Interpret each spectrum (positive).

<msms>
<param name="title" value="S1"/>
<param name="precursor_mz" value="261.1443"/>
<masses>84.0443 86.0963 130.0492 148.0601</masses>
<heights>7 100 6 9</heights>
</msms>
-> [M+H]+ of C11H20N2O5; probably Leu-Glu, CC(C)CC(N)C(=O)NC(CCC(=O)O)C(=O)O or a near isomer. Likely class: Carboxylic acids and derivatives. It comes off at 497 s. CE 50.
Peaks: 84.0443 C4H6NO+ loss of C7H15NO4; 86.0963 C5H12N+ loss of C6H9NO5; 130.0492 C5H8NO3+ loss of C6H13NO2; 148.0601 C5H10NO4+ loss of C6H11NO
Structure candidates for C11H20N2O5 [M+H]+, most likely first: Leu-Glu, CC(C)CC(N)C(=O)NC(CCC(=O)O)C(=O)O: 88%; other: 12%

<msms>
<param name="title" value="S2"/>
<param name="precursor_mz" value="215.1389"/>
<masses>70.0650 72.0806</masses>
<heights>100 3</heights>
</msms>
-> Composition C10H19N2O3+; not identified further. A better scan would help confirm this. It comes off at 498 s. CE 50.
Peaks: 70.0650 C4H8N+ loss of C6H11NO3

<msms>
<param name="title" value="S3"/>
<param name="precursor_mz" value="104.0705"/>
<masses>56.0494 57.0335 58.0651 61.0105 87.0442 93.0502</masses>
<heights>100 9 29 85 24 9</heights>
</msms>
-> Likely formula C4H9NO2 ([M+H]+, ion C4H10NO2+). It comes off at 498 s. CE 50.
Peaks: 56.0494 C3H6N+ loss of CH4O2; 57.0335 C3H5O+ loss of CH5NO; 58.0651 C3H8N+ loss of CH2O2; 87.0442 C4H7O2+ loss of NH3
Structure candidates for C4H9NO2 [M+H]+, most likely first: (3-aminooxetan-3-yl)methanol, NC1(CO)COC1: 11%; other: 89%

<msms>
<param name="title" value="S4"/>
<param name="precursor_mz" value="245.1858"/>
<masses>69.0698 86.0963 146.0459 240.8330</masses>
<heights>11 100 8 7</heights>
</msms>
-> Tentatively Leucylleucine, CC(C)CC(N)C(=O)NC(CC(C)C)C(=O)O or a related isomer (C12H24N2O3, [M+H]+). Likely class: Carboxylic acids and derivatives. It comes off at 498 s. CE 50.
Peaks: 69.0698 C5H9+ loss of C7H16N2O3; 86.0963 C5H12N+ loss of C7H13NO3
Structure candidates for C12H24N2O3 [M+H]+, most likely first: Leucylleucine, CC(C)CC(N)C(=O)NC(CC(C)C)C(=O)O: 34%; H-Leu-Ile-OH, CCC(C)C(NC(=O)C(N)CC(C)C)C(=O)O: 8%; Isoleucylisoleucine, CCC(C)C(N)C(=O)NC(C(=O)O)C(C)CC: 5%; H-Ile-Leu-OH, CCC(C)C(N)C(=O)NC(CC(C)C)C(=O)O: 3%; other: 50%

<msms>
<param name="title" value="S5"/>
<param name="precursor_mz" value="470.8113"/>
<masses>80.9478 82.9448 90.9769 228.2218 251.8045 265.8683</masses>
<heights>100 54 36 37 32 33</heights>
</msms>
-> Reads as inorganic or metal-containing ion. It comes off at 499 s. CE 50.

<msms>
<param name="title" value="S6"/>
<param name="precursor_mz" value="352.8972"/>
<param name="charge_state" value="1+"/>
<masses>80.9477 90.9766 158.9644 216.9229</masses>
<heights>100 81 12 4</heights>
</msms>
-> Reads as inorganic or metal-containing ion. It comes off at 499 s. CE 50.

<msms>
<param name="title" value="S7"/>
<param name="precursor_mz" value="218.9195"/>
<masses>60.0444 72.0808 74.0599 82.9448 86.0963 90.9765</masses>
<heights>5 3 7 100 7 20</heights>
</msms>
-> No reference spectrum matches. No formula scored well. It comes off at 499 s. CE 50.

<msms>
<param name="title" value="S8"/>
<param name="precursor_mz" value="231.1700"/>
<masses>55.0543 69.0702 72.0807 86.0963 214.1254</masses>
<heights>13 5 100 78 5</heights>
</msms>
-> Tentatively ValylIsoleucine, CCC(C)C(NC(=O)C(N)C(C)C)C(=O)O or a related isomer (C11H22N2O3, [M+H]+). Likely class: Carboxylic acids and derivatives. It comes off at 499 s. CE 50.
Peaks: 55.0543 C4H7+ loss of C7H16N2O3; 69.0702 C5H9+ loss of C6H14N2O3; 72.0807 C4H10N+ loss of C7H13NO3; 86.0963 C5H12N+ loss of C6H11NO3

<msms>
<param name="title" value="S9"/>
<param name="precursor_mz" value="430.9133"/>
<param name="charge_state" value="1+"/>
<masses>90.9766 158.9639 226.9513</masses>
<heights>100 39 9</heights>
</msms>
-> Reads as salt cluster ion (C6H6O12Na7+). It comes off at 500 s. CE 50.

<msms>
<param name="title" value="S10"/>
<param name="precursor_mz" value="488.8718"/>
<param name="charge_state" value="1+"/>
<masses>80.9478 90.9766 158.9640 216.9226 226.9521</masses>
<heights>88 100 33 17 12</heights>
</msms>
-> Reads as inorganic or metal-containing ion. It comes off at 500 s. CE 50.

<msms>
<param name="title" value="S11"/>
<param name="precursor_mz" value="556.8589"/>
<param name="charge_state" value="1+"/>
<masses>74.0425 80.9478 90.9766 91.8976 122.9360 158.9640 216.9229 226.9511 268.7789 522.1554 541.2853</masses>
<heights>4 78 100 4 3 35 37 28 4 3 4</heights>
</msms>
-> Reads as inorganic or metal-containing ion. It comes off at 500 s. CE 50.

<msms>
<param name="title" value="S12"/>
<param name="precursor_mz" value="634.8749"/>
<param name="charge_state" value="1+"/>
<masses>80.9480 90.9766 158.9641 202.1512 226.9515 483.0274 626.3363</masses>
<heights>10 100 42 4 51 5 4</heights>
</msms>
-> Reads as inorganic or metal-containing ion. It comes off at 500 s. CE 50.

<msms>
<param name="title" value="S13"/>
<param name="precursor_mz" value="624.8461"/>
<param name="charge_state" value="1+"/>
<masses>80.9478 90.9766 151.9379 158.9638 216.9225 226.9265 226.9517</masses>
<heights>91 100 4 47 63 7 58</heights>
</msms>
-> Reads as inorganic or metal-containing ion. It comes off at 500 s. CE 50.

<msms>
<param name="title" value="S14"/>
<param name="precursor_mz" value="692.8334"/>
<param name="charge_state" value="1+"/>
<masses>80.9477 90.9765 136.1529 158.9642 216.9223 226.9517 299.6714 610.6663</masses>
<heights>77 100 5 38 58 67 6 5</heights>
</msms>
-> Reads as inorganic or metal-containing ion. It comes off at 500 s. CE 50.

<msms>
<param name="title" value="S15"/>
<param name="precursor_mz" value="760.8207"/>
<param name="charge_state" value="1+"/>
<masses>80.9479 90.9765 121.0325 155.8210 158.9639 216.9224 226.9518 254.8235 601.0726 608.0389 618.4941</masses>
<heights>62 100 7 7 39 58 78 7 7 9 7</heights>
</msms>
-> Reads as salt cluster ion (C10H10O20ClNa12+). It comes off at 500 s. CE 50.

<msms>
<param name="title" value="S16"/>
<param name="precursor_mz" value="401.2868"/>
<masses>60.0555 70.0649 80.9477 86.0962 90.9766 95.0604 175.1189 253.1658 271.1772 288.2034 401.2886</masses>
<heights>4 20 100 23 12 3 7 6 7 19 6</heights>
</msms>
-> Composition C18H37N6O4+; not identified further. Much of the strong signal is not assigned to this ion. The spectrum may be mixed. It comes off at 500 s. CE 50.

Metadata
Species: Escherichia coli
Mass spectrometer: Thermo Orbitrap Exploris 240
Sample metadata: strain: clinical isolate; material: culture supernatant; dose: 4x MIC; time: 2 h
Dataset: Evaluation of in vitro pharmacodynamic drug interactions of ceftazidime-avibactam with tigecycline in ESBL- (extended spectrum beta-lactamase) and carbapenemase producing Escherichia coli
